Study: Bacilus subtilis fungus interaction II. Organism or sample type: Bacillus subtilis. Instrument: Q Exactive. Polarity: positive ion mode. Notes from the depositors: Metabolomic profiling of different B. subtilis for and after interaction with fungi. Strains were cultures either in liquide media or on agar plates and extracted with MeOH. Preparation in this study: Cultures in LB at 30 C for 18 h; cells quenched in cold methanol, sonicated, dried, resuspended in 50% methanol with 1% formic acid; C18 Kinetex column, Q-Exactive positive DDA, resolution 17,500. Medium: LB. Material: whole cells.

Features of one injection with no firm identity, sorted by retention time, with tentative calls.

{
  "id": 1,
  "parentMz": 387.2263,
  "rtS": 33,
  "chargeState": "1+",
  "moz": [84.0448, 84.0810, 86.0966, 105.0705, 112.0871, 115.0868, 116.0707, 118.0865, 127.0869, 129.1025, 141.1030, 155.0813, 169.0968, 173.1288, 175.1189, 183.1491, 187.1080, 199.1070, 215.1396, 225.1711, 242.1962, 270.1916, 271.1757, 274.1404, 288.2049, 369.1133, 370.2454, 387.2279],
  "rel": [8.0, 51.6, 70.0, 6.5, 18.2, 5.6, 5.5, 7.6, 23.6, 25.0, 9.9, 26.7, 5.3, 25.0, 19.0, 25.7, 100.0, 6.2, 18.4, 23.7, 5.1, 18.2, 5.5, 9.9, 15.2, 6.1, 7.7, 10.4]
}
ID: Best ion formula, uncertain: C17H31N4O6+. This ion alone may not settle the call. Estimated probability 0.73.
Fragment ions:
84.0448: C4H6NO+
84.0810: C5H10N+
86.0966: C5H12N+
105.0705: C8H9+
112.0871: C5H10N3+
115.0868: C5H11N2O+
116.0707: C5H10NO2+
118.0865: C5H12NO2+
127.0869: C6H11N2O+
129.1025: C6H13N2O+
141.1030: C7H13N2O+
155.0813: C7H11N2O2+
169.0968: C8H13N2O2+
173.1288: C8H17N2O2+
175.1189: C6H15N4O2+
183.1491: C10H19N2O+
187.1080: C8H15N2O3+
199.1070: C9H15N2O3+
215.1396: C10H19N2O3+
225.1711: C11H21N4O+
271.1757: C12H23N4O3+
274.1404: C11H20N3O5+
387.2279: C17H31N4O6+ (precursor)

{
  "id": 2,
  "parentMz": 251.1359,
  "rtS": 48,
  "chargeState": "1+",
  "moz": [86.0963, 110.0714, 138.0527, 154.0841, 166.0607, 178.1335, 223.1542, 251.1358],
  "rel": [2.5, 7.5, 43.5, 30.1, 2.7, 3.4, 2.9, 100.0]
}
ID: Ion C11H20N2NaO3+, likely [M+Na]+ of C11H20N2O3; structure open. Class: Carboxylic acids and derivatives. This ion alone may not settle the call. Estimated probability 0.90.
Fragment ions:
86.0963: C5H12N+
138.0527: C5H9NNaO2+
154.0841: C6H13NNaO2+
251.1358: C11H20N2NaO3+ (precursor)

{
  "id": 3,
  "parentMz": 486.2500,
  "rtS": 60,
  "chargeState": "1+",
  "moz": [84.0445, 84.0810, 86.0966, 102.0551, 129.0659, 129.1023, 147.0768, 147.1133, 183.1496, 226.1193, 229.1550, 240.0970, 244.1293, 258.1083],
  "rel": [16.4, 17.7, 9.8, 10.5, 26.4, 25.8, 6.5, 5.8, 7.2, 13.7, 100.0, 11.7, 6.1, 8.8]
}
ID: Fragments with one fitting formula: 129.0659 C5H9N2O2+, 102.0551 C4H8NO2+, 86.0966 C5H12N+, 84.0810 C5H10N+, 84.0445 C4H6NO+. Often a marker: 84.0810 (lysine or pipecolate immonium), 84.0445 (glutamate or glutamine fragment); isomers are possible. No formula scored well. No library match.

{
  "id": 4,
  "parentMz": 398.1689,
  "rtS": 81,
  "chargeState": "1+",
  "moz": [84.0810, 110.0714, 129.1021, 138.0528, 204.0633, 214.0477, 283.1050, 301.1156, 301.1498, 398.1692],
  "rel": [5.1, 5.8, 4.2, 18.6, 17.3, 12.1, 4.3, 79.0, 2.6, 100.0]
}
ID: Tentatively Pro-Tyr-Pro, O=C(NC(Cc1ccc(O)cc1)C(=O)N1CCCC1C(=O)O)C1CCCN1 or a related isomer (C19H25N3O5, [M+Na]+). Estimated probability 0.66.
Chance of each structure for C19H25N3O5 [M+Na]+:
Pro-Tyr-Pro, O=C(NC(Cc1ccc(O)cc1)C(=O)N1CCCC1C(=O)O)C1CCCN1, p=66%
not listed, p=34%
Fragment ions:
84.0810: C5H10N+
110.0714: C5H8N3+
129.1021: C6H13N2O+
138.0528: C5H9NNaO2+
204.0633: C9H11NNaO3+
214.0477: C10H9NNaO3+
283.1050: C14H16N2NaO3+
301.1156: C14H18N2NaO4+
398.1692: C19H25N3NaO5+ (precursor)

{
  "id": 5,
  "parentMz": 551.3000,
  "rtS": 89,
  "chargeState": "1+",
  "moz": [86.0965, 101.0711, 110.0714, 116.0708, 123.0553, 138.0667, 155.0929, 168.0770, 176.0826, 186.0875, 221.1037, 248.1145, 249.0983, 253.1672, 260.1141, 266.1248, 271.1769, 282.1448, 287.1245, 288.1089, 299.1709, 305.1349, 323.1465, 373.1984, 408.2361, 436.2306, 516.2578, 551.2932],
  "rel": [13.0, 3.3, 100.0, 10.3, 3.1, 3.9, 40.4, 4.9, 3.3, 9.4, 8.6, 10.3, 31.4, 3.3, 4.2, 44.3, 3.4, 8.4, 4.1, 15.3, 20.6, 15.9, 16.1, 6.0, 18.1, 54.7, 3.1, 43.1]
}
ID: Fragments with one fitting formula: 116.0708 C5H10NO2+, 86.0965 C5H12N+. No formula scored well. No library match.

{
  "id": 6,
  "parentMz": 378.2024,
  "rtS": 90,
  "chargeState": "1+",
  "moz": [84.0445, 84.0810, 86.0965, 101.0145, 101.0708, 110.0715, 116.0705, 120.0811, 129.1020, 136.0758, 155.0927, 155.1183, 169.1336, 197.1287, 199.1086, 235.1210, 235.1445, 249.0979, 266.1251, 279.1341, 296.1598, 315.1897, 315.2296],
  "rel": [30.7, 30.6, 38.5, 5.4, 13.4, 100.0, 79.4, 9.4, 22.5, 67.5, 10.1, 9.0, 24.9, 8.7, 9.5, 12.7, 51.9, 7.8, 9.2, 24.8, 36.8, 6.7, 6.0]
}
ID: Tentatively Tyr-Val-Pro, CC(C)C(NC(=O)C(N)Cc1ccc(O)cc1)C(=O)N1CCCC1C(=O)O or a related isomer (C19H27N3O5, [M+H]+). Estimated probability 0.51.
Chance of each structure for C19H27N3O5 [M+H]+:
Tyr-Val-Pro, CC(C)C(NC(=O)C(N)Cc1ccc(O)cc1)C(=O)N1CCCC1C(=O)O, p=10%
Val-Tyr-Pro, CC(C)C(N)C(=O)NC(Cc1ccc(O)cc1)C(=O)N1CCCC1C(=O)O, p=9%
not listed, p=81%
Fragment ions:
84.0445: C4H6NO+
84.0810: C5H10N+
86.0965: C5H12N+
101.0708: C4H9N2O+
110.0715: C5H8N3+
116.0705: C5H10NO2+
120.0811: C8H10N+
129.1020: C6H13N2O+
136.0758: C8H10NO+
155.1183: C8H15N2O+
169.1336: C9H17N2O+
197.1287: C10H17N2O2+
199.1086: C9H15N2O3+
235.1210: C13H17NO3+•
235.1445: C13H19N2O2+
279.1341: C14H19N2O4+
296.1598: C14H22N3O4+

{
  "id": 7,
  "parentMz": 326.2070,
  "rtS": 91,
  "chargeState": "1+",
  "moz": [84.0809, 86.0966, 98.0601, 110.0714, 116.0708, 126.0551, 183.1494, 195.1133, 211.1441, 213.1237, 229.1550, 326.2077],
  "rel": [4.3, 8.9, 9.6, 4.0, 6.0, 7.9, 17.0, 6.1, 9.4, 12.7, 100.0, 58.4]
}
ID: Tentatively Pro-Pro-Ile, CCC(C)C(NC(=O)C1CCCN1C(=O)C1CCCN1)C(=O)O or a related isomer (C16H27N3O4, [M+H]+). Class: Polypeptides. Estimated probability 0.51.
Chance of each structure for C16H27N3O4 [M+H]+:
Pro-Ile-Pro, CCC(C)C(NC(=O)C1CCCN1)C(=O)N1CCCC1C(=O)O, p=20%
Pro-Pro-Ile, CCC(C)C(NC(=O)C1CCCN1C(=O)C1CCCN1)C(=O)O, p=11%
Pro-Leu-Pro, CC(C)CC(NC(=O)C1CCCN1)C(=O)N1CCCC1C(=O)O, p=8%
Pro-Pro-Leu, CC(C)CC(NC(=O)C1CCCN1C(=O)C1CCCN1)C(=O)O, p=5%
not listed, p=56%
Fragment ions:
84.0809: C5H10N+
86.0966: C5H12N+
98.0601: C5H8NO+
110.0714: C5H8N3+
116.0708: C5H10NO2+
126.0551: C6H8NO2+
183.1494: C10H19N2O+
195.1133: C10H15N2O2+
211.1441: C11H19N2O2+
213.1237: C10H17N2O3+
229.1550: C11H21N2O3+
326.2077: C16H28N3O4+ (precursor)

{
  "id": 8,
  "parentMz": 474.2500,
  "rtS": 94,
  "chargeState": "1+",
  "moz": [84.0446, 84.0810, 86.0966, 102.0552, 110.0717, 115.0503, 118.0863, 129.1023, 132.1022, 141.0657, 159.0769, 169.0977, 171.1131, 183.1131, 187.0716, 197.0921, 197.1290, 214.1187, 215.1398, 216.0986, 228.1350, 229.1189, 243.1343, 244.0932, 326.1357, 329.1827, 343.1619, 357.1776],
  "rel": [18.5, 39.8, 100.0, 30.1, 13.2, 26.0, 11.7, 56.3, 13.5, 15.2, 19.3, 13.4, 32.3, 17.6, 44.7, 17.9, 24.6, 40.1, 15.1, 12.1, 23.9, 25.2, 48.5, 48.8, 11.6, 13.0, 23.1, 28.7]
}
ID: Fragments with one fitting formula: 141.0657 C6H9N2O2+, 118.0863 C5H12NO2+, 115.0503 C4H7N2O2+, 102.0552 C4H8NO2+, 86.0966 C5H12N+, 84.0810 C5H10N+, 84.0446 C4H6NO+. Often a marker: 86.0966 (leucine or isoleucine immonium), 84.0810 (lysine or pipecolate immonium), 84.0446 (glutamate or glutamine fragment); isomers are possible. No formula scored well. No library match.

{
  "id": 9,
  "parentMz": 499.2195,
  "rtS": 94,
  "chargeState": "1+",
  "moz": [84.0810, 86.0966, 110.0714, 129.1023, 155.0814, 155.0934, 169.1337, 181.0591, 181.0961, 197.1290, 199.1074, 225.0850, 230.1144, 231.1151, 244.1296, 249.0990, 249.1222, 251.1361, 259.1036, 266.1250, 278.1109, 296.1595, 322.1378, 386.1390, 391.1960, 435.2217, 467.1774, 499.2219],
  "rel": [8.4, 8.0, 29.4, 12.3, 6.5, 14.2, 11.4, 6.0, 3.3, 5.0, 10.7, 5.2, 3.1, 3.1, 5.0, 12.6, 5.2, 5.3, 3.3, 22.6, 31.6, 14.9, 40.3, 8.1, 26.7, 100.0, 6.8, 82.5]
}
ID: Ion C20H36N4NaO7S+, likely [M+Na]+ of C20H36N4O7S; structure open. Class: Polypeptides. Estimated probability 0.88.
Fragment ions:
84.0810: C5H10N+
86.0966: C5H12N+
110.0714: C5H8N3+
129.1023: C6H13N2O+
155.0814: C7H11N2O2+
155.0934: C6H11N4O+
169.1337: C9H17N2O+
181.0591: C6H10N2NaO3+
197.1290: C10H17N2O2+
199.1074: C9H15N2O3+
225.0850: C8H14N2NaO4+
278.1109: C11H17N3NaO4+
322.1378: C13H21N3NaO5+
435.2217: C19H32N4NaO6+
499.2219: C20H36N4NaO7S+ (precursor)

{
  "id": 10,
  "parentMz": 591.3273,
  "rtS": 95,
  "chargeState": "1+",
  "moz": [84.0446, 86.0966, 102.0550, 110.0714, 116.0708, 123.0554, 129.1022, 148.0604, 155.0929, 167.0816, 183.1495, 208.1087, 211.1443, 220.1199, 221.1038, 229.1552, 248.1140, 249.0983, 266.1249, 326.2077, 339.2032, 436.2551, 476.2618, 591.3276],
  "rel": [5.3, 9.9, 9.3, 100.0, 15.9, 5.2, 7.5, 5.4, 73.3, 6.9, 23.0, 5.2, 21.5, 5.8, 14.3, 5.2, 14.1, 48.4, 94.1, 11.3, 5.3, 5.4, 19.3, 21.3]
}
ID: Fragments with one fitting formula: 116.0708 C5H10NO2+, 102.0550 C4H8NO2+, 86.0966 C5H12N+, 84.0446 C4H6NO+. No formula scored well. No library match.

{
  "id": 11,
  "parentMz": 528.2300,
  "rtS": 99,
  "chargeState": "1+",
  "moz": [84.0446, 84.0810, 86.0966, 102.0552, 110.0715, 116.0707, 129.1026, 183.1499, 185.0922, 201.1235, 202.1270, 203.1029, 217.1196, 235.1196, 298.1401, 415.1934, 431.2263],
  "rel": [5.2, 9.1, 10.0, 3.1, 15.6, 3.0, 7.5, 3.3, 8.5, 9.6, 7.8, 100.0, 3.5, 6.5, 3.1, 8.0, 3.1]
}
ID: Fragments with one fitting formula: 86.0966 C5H12N+, 84.0810 C5H10N+, 84.0446 C4H6NO+. No formula scored well. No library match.

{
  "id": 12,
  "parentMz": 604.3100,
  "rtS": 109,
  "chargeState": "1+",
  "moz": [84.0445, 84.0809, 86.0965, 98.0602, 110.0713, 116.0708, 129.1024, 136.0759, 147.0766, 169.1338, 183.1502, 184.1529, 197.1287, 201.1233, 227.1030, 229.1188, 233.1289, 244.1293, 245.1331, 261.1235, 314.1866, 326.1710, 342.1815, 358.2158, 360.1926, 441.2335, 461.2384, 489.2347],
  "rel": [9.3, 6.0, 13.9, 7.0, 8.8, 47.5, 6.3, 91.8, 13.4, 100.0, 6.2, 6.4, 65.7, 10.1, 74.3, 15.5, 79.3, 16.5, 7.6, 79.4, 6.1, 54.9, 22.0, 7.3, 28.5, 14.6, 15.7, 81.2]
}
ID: Fragments with one fitting formula: 147.0766 C5H11N2O3+, 116.0708 C5H10NO2+, 86.0965 C5H12N+, 84.0809 C5H10N+, 84.0445 C4H6NO+. No formula scored well. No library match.

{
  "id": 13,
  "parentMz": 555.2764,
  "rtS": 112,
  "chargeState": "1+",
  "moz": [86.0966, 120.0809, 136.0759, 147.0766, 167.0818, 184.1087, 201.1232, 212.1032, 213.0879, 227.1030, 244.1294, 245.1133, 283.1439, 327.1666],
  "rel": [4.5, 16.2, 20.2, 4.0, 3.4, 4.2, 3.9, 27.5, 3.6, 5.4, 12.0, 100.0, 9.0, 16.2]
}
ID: Ion C24H39N6O9+, likely [M+H]+ of C24H38N6O9; structure open. Estimated probability 0.82.
Fragment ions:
86.0966: C5H12N+
120.0809: C8H10N+
136.0759: C8H10NO+
147.0766: C5H11N2O3+
184.1087: C8H14N3O2+
212.1032: C9H14N3O3+
244.1294: C10H18N3O4+
283.1439: C17H19N2O2+

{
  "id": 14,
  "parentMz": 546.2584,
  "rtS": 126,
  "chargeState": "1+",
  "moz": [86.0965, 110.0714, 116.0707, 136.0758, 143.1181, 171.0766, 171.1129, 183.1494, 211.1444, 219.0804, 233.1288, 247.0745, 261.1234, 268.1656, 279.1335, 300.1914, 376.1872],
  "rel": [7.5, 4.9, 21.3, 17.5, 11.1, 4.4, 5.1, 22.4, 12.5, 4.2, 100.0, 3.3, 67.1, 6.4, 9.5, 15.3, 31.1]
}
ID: Ion C23H40N5O8S+, likely [M+H]+ of C23H39N5O8S; structure open. Class: Polypeptides. A better scan would help confirm this. Estimated probability 0.90.
Chance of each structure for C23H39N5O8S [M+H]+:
CSCCC(NC(=O)C1CCCN1C(=O)C(N)CCC(=O)O)C(=O)NC(CC(C)C)C(=O)NCC(=O)O (in silico), p=9%
CCC(C)C(NC(=O)C(CCSC)NC(=O)C1CCCN1C(=O)C(N)CCC(=O)O)C(=O)NCC(=O)O (in silico), p=3%
not listed, p=88%
Fragment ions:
86.0965: C5H12N+
110.0714: C5H8N3+
116.0707: C5H10NO2+
136.0758: C8H10NO+
143.1181: C7H15N2O+
171.0766: C7H11N2O3+
171.1129: C8H15N2O2+
183.1494: C10H19N2O+
211.1444: C11H19N2O2+
233.1288: C13H17N2O2+
261.1234: C14H17N2O3+
268.1656: C13H22N3O3+
279.1335: C14H19N2O4+
300.1914: C14H26N3O4+

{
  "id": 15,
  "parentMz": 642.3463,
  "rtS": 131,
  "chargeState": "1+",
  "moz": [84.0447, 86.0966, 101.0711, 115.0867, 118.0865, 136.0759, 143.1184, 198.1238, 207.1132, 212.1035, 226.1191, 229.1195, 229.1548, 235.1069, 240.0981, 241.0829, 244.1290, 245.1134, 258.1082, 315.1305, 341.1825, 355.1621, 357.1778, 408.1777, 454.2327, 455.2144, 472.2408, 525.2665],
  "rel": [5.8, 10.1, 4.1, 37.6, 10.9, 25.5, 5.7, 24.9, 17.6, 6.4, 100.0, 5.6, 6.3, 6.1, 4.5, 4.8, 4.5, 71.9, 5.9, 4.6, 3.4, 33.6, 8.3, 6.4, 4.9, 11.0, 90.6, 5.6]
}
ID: Ion C28H48N7O10+, likely [M+H]+ of C28H47N7O10; structure open. A better scan would help confirm this. Estimated probability 0.80.
Fragment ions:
84.0447: C4H6NO+
86.0966: C5H12N+
101.0711: C4H9N2O+
115.0867: C5H11N2O+
118.0865: C5H12NO2+
136.0759: C8H10NO+
143.1184: C7H15N2O+
198.1238: C9H16N3O2+
207.1132: C11H15N2O2+
212.1035: C9H14N3O3+
226.1191: C10H16N3O3+
229.1548: C11H21N2O3+
244.1290: C10H18N3O4+
258.1082: C10H16N3O5+
408.1777: C19H26N3O7+
455.2144: C20H31N4O8+
472.2408: C20H34N5O8+
525.2665: C23H37N6O8+

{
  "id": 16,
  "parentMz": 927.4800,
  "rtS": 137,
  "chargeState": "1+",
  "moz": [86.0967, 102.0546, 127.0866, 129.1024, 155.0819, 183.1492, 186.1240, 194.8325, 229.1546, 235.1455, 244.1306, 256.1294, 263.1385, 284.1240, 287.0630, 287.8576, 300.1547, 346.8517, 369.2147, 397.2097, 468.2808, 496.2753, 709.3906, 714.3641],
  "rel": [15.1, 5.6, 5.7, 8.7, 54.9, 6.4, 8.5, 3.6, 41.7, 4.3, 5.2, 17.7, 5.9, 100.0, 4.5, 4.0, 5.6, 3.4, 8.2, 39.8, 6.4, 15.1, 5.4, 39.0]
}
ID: Best ion formula, uncertain: C40H67N10O15+. Estimated probability 0.65.
Fragment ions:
86.0967: C5H12N+
102.0546: C4H8NO2+
127.0866: C6H11N2O+
129.1024: C6H13N2O+
155.0819: C7H11N2O2+
183.1492: C10H19N2O+
186.1240: C8H16N3O2+
229.1546: C11H21N2O3+
235.1455: C13H19N2O2+
263.1385: C14H19N2O3+

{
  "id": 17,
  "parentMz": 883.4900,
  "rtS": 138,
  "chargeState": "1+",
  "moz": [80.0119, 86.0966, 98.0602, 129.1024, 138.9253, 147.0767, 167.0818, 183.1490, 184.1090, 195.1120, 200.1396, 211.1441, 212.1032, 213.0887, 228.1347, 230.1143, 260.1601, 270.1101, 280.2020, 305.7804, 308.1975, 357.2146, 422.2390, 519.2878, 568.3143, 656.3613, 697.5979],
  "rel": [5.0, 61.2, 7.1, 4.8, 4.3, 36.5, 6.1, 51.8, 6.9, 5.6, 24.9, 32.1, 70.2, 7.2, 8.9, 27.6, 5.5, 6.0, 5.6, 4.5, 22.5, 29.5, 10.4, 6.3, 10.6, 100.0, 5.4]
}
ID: Ion C39H67N10O13+, likely [M+H]+ of C39H66N10O13; structure open. Class: Polypeptides. A better scan would help confirm this. Estimated probability 0.89.
Fragment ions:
86.0966: C5H12N+
98.0602: C5H8NO+
129.1024: C6H13N2O+
147.0767: C5H11N2O3+
167.0818: C8H11N2O2+
183.1490: C10H19N2O+
184.1090: C8H14N3O2+
200.1396: C9H18N3O2+
211.1441: C11H19N2O2+
212.1032: C9H14N3O3+
228.1347: C10H18N3O3+
260.1601: C11H22N3O4+
280.2020: C15H26N3O2+
308.1975: C16H26N3O3+

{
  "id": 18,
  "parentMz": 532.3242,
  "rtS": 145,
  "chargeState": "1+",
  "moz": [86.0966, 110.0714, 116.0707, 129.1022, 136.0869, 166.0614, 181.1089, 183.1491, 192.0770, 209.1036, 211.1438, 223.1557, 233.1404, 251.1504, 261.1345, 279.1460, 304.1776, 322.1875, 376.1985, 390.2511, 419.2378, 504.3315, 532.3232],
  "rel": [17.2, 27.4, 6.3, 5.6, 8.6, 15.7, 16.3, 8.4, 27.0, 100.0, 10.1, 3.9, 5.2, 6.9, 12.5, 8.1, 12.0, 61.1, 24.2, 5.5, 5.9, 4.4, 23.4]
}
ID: Best ion formula, uncertain: C26H42N7O5+. Estimated probability 0.56.
Fragment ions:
86.0966: C5H12N+
110.0714: C5H8N3+
116.0707: C5H10NO2+
129.1022: C6H13N2O+
136.0869: C7H10N3+
166.0614: C7H8N3O2+
181.1089: C8H13N4O+
183.1491: C10H19N2O+
192.0770: C9H10N3O2+
209.1036: C9H13N4O2+
211.1438: C11H19N2O2+
233.1404: C12H17N4O+
251.1504: C12H19N4O2+
261.1345: C13H17N4O2+
279.1460: C13H19N4O3+
304.1776: C15H22N5O2+
322.1875: C15H24N5O3+
376.1985: C18H26N5O4+
390.2511: C20H32N5O3+
504.3315: C25H42N7O4+
532.3232: C26H42N7O5+ (precursor)

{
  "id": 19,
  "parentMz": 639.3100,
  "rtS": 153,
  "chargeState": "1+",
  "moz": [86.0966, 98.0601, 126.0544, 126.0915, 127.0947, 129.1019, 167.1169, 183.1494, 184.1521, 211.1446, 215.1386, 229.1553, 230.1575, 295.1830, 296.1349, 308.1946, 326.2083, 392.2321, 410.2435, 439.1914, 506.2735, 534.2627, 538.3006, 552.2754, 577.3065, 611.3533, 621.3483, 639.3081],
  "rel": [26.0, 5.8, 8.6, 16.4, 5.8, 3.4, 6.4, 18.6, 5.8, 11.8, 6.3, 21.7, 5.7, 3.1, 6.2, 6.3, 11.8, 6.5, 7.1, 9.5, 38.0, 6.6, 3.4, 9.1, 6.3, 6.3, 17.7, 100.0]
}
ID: Ion C30H44N6NaO8+, likely [M+Na]+ of C30H44N6O8; structure open. Class: Polypeptides. This ion alone may not settle the call. Estimated probability 0.85.
Fragment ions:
86.0966: C5H12N+
98.0601: C5H8NO+
126.0544: C6H8NO2+
126.0915: C7H12NO+
129.1019: C6H13N2O+
167.1169: C7H13N5+•
183.1494: C10H19N2O+
211.1446: C11H19N2O2+
215.1386: C10H19N2O3+
534.2627: C28H34N6O5+•
639.3081: C30H44N6NaO8+ (precursor)
